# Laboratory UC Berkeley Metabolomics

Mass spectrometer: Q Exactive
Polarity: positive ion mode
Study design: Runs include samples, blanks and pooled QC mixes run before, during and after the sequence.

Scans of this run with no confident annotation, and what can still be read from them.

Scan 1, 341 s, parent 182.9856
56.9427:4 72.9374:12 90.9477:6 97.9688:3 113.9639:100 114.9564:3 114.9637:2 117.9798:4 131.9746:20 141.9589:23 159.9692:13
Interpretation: Likely inorganic or metal-containing ion.

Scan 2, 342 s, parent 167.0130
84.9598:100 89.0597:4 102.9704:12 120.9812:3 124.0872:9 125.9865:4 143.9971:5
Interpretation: Likely inorganic or metal-containing ion.

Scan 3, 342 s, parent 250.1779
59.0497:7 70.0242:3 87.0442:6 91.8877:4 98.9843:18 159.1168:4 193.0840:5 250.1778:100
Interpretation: The ion is C13H25NNaO2+. Another ion of the same compound would help confirm this.
